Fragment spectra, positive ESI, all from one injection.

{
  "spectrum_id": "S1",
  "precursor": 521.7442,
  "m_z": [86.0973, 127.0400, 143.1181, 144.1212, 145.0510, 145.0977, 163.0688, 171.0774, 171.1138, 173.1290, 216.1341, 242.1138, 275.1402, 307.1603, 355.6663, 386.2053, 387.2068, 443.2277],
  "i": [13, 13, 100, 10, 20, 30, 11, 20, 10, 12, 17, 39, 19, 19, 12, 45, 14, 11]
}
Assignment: Fragments with one fitting formula: 173.1290 C8H17N2O2+, 145.0977 C6H13N2O2+, 145.0510 C7H5N4+, 143.1181 C7H15N2O+. No formula scored well. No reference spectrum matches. tR 28 s.

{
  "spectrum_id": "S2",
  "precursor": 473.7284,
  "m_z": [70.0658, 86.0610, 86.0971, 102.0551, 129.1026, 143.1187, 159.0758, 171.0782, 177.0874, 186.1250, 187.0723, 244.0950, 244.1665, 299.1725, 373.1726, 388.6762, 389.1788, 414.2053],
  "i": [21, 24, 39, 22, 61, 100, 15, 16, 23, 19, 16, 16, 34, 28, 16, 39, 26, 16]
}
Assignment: Fragments with one fitting formula: 129.1026 C6H13N2O+, 102.0551 C4H8NO2+, 86.0971 C5H12N+. Possible markers: 86.0971 (leucine or isoleucine immonium). No formula scored well. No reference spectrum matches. tR 37 s.

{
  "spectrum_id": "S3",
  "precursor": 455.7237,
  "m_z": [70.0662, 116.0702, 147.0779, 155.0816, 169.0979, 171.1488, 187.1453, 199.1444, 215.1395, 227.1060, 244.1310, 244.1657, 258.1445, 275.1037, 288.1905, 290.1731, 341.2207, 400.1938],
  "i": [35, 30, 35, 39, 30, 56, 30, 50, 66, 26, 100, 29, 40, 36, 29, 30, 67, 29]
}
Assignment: Fragments with one fitting formula: 169.0979 C8H13N2O2+, 155.0816 C7H11N2O2+. No formula scored well. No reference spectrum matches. tR 30 s.

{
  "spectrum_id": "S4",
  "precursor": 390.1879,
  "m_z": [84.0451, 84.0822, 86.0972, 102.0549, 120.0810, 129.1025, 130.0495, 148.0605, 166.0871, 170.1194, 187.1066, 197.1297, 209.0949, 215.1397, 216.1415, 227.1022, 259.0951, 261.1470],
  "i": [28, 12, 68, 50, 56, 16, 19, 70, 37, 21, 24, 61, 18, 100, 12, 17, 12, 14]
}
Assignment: Tentatively Glu-Leu-Glu, CC(C)CC(NC(=O)C(N)CCC(=O)O)C(=O)NC(CCC(=O)O)C(=O)O or a related isomer (C16H27N3O8, [M+H]+). tR 35 s.
Peak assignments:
  261.1470: C14H19N3O2+•
  259.0951: C13H13N3O3+•
  227.1022: C10H15N2O4+
  215.1397: C10H19N2O3+
  209.0949: C13H11N3+•
  197.1297: C10H17N2O2+
  166.0871: C9H12NO2+
  148.0605: C5H10NO4+
  130.0495: C5H8NO3+
  129.1025: C6H13N2O+
  120.0810: C8H10N+
  102.0549: C4H8NO2+
  86.0972: C5H12N+
  84.0451: C4H6NO+
Candidates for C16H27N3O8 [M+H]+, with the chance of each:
  Glu-Leu-Glu, CC(C)CC(NC(=O)C(N)CCC(=O)O)C(=O)NC(CCC(=O)O)C(=O)O: 0.58
  Glu-Ile-Glu, CCC(C)C(NC(=O)C(N)CCC(=O)O)C(=O)NC(CCC(=O)O)C(=O)O: 0.04
  not listed: 0.38

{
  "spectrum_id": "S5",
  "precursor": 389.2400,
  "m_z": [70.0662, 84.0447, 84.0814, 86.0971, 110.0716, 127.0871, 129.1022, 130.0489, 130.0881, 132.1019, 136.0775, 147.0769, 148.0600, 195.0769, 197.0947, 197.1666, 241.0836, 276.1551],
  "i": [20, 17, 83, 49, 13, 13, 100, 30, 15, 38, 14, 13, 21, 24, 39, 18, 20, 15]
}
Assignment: C17H33N4O6+; most likely C17H32N4O6 as [M+H]+. No structure assigned. This scan alone may not settle the call. tR 20 s.
Peak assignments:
  276.1551: C11H22N3O5+
  197.0947: C12H11N3+•
  195.0769: C9H11N2O3+
  148.0600: C5H10NO4+
  147.0769: C5H11N2O3+
  132.1019: C6H14NO2+
  129.1022: C6H13N2O+
  127.0871: C6H11N2O+
  110.0716: C5H8N3+
  86.0971: C5H12N+
  84.0814: C5H10N+
  84.0447: C4H6NO+
  70.0662: C4H8N+
Candidates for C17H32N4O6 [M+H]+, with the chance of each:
  Lys-Ile-Glu, CCC(C)C(NC(=O)C(N)CCCCN)C(=O)NC(CCC(=O)O)C(=O)O: 0.16
  Lys-Leu-Glu, CC(C)CC(NC(=O)C(N)CCCCN)C(=O)NC(CCC(=O)O)C(=O)O: 0.08
  not listed: 0.76

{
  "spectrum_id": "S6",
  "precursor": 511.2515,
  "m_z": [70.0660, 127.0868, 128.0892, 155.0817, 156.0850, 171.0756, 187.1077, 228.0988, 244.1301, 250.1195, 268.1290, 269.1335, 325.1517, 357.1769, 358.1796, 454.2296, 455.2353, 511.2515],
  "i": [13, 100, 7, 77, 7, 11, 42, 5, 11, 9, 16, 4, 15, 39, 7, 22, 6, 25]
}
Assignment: Tentatively CC(NC(=O)C1CCCN1C(=O)CNC(=O)C1CC(O)CN1C(=O)C1CCCN1C(=O)CN)C(=O)O or a related isomer (C22H34N6O8, [M+H]+). tR 31 s.
Peak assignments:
  511.2515: precursor
  454.2296: C20H32N5O7+ (loss of C2H3NO)
  357.1769: C15H25N4O6+
  325.1517: C14H21N4O5+
  268.1290: C12H18N3O4+
  250.1195: C12H16N3O3+
  244.1301: C10H18N3O4+
  228.0988: C9H14N3O4+
  187.1077: C8H15N2O3+
  171.0756: C5H9N5O2+•
  155.0817: C7H11N2O2+
  127.0868: C6H11N2O+
  70.0660: C4H8N+
Candidates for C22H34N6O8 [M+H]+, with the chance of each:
  CC(NC(=O)C1CCCN1C(=O)CNC(=O)C1CC(O)CN1C(=O)C1CCCN1C(=O)CN)C(=O)O: 0.62
  not listed: 0.38

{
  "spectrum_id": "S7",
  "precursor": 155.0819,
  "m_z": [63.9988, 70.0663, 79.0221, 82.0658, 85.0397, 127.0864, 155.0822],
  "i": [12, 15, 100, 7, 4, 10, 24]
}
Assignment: The ion is C7H11N2O2+. May be an in-source fragment. Some main peaks are unassigned, so the spectrum may be mixed. tR 23 s.

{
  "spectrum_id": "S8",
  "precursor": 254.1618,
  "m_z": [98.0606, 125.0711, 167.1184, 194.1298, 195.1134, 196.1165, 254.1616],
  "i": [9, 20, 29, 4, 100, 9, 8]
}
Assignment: Tentatively Verpacamide A, NC(N)=NCCCC1NC(=O)C2CCCN2C1=O or a related isomer (C11H19N5O2, [M+H]+). Class: Carboxylic acids and derivatives. tR 25 s.
Peak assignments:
  254.1616: precursor
  195.1134: C10H15N2O2+ (loss of CH5N3)
  194.1298: C10H16N3O+ (loss of CH4N2O)
  167.1184: C9H15N2O+ (loss of C2H5N3O)
  125.0711: C6H9N2O+
  98.0606: C5H8NO+
Candidates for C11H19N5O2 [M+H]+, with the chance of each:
  Verpacamide A, NC(N)=NCCCC1NC(=O)C2CCCN2C1=O: 0.68
  not listed: 0.32

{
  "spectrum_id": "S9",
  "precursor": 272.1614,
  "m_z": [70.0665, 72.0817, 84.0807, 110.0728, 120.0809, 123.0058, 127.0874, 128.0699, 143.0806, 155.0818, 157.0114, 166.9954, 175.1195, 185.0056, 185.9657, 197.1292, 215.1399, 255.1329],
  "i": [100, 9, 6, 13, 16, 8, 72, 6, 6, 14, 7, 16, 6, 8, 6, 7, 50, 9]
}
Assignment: The ion is C12H22N3O4+. Class: Polypeptides. tR 33 s.
Peak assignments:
  215.1399: C10H19N2O3+ (loss of C2H3NO)
  197.1292: C10H17N2O2+ (loss of C2H5NO2)
  155.0818: C7H11N2O2+
  127.0874: C6H11N2O+
  120.0809: C8H10N+
  84.0807: C5H10N+
  72.0817: C4H10N+

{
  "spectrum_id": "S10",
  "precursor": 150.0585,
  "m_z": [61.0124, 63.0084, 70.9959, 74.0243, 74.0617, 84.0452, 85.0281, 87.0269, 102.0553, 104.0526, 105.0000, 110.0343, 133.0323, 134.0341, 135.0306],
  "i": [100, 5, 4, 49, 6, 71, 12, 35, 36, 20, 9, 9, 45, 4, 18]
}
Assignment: The ion is C5H12NO2S+. tR 18 s.
Peak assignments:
  133.0323: C5H9O2S+ (loss of NH3)
  105.0000: C3H5O2S+ (loss of C2H7N)
  104.0526: C4H10NS+ (loss of CH2O2)
  102.0553: C4H8NO2+ (loss of CH4S)
  87.0269: C4H7S+ (loss of CH5NO2)
  85.0281: C4H5O2+ (loss of CH7NS)
  84.0452: C4H6NO+ (loss of CH6OS)
  74.0243: C2H4NO2+ (loss of C3H8S)
  70.9959: C3H3S+ (loss of C2H9NO2)

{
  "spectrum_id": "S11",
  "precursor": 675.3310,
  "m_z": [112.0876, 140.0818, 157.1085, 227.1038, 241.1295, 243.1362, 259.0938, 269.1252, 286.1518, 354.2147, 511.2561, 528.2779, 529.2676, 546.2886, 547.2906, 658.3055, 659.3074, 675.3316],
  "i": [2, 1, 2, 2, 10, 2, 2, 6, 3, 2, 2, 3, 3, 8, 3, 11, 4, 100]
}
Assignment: C27H47N8O12+; most likely C27H46N8O12 as [M+H]+. No structure assigned. Class: Polypeptides. tR 38 s.
Peak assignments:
  675.3316: precursor
  658.3055: C27H44N7O12+ (loss of NH3)
  546.2886: C22H40N7O9+
  354.2147: C16H28N5O4+
  286.1518: C11H20N5O4+
  269.1252: C11H17N4O4+
  157.1085: C6H13N4O+
  140.0818: C6H10N3O+
  112.0876: C5H10N3+
Candidates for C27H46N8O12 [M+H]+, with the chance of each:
  CC(C)CC(NC(=O)C(CCC(=O)O)NC(=O)C(N)CCCN=C(N)N)C(=O)NC(CCC(=O)O)C(=O)NC(CCC(=O)O)C(=O)O: 0.16
  CCC(C)C(NC(=O)C(CCC(=O)O)NC(=O)C(N)CCCNC(=N)N)C(=O)NC(CCC(=O)O)C(=O)NC(CCC(=O)O)C(=O)O (in silico): 0.05
  not listed: 0.79

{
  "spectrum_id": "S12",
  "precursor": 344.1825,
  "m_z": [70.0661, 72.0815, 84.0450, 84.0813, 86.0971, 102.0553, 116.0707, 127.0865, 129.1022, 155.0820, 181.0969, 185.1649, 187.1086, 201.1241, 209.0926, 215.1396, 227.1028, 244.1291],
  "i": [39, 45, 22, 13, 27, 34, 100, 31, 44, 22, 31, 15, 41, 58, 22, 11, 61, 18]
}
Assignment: Tentatively Glu-Val-Pro, CC(C)C(NC(=O)C(N)CCC(=O)O)C(=O)N1CCCC1C(=O)O or a related isomer (C15H25N3O6, [M+H]+). Class: Carboxylic acids and derivatives. tR 36 s.
Peak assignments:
  244.1291: C10H18N3O4+
  227.1028: C10H15N2O4+
  215.1396: C10H19N2O3+
  209.0926: C10H13N2O3+
  201.1241: C9H17N2O3+
  187.1086: C8H15N2O3+
  185.1649: C10H21N2O+
  181.0969: C9H13N2O2+
  155.0820: C7H11N2O2+
  129.1022: C6H13N2O+
  127.0865: C6H11N2O+
  116.0707: C5H10NO2+
  102.0553: C4H8NO2+
  86.0971: C5H12N+
  84.0813: C5H10N+
  84.0450: C4H6NO+
  72.0815: C4H10N+
  70.0661: C4H8N+
Candidates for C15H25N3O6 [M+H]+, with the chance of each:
  Glu-Val-Pro, CC(C)C(NC(=O)C(N)CCC(=O)O)C(=O)N1CCCC1C(=O)O: 0.54
  not listed: 0.46

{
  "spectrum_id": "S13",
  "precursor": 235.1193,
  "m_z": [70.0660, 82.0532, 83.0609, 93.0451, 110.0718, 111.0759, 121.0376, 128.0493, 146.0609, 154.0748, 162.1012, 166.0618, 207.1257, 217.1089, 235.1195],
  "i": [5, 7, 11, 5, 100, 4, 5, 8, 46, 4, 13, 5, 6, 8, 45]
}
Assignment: Tentatively Cyclo(his-pro), O=C1C(Cc2cnc[nH]2)N=C(O)C2CCCN12 (C11H14N4O2, [M+H]+). Class: Carboxylic acids and derivatives. tR 20 s.
Peak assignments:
  235.1195: precursor
  217.1089: C11H13N4O+ (loss of H2O)
  166.0618: C7H8N3O2+ (loss of C4H7N)
  146.0609: C9H8NO+ (loss of C2H7N3O)
  128.0493: C9H6N+
  110.0718: C5H8N3+
  93.0451: C5H5N2+
  83.0609: C4H7N2+
  70.0660: C4H8N+
Candidates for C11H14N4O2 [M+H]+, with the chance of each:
  Cyclo(his-pro), O=C1C(Cc2cnc[nH]2)N=C(O)C2CCCN12: 0.70
  not listed: 0.30

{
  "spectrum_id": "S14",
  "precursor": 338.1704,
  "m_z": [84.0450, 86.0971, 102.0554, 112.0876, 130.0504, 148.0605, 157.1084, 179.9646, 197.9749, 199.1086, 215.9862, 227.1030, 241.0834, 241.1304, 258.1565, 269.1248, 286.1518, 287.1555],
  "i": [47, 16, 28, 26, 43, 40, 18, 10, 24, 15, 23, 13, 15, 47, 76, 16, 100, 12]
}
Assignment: Fragments with one fitting formula: 157.1084 C6H13N4O+, 148.0605 C5H10NO4+, 130.0504 C5H8NO3+, 112.0876 C5H10N3+, 102.0554 C4H8NO2+, 86.0971 C5H12N+, 84.0450 C4H6NO+. Possible markers: 86.0971 (leucine or isoleucine immonium), 84.0450 (glutamate or glutamine fragment). No formula scored well. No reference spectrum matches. tR 38 s.

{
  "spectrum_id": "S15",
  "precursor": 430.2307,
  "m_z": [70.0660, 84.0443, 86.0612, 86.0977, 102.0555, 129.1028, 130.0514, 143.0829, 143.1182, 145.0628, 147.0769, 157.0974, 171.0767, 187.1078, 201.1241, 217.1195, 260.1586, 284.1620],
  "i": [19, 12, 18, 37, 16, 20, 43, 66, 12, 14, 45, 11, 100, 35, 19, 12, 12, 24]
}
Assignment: C18H32N5O7+; most likely C18H31N5O7 as [M+H]+. No structure assigned. tR 39 s.
Peak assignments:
  284.1620: C13H22N3O4+
  217.1195: C9H17N2O4+
  201.1241: C9H17N2O3+
  187.1078: C8H15N2O3+
  171.0767: C7H11N2O3+
  157.0974: C7H13N2O2+
  147.0769: C5H11N2O3+
  145.0628: C8H7N3+•
  143.1182: C7H15N2O+
  129.1028: C6H13N2O+
  102.0555: C4H8NO2+
  84.0443: C4H6NO+
  70.0660: C4H8N+

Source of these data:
Species: Bifidobacterium longum subsp. infantis
Acquired on: impact HD
Preparation in this study: Anaerobic culture in diluted BHI, 48 h; extraction with 50% methanol-water; UltiMate 3000 UPLC, Kinetex C18 column (50x2.1 mm, 1.7 um), Bruker Maxis Impact Q-TOF, ESI positive mode.
Time: 48 h
Setting: anaerobic
Strain: ATCC 15697
Material: bacterial culture
Medium: diluted BHI
Extract: methanol-water (1:1)
Treatment: no compound mix (control)
Dataset: Human Gut Bacteria Pilot Biotransformation 48h
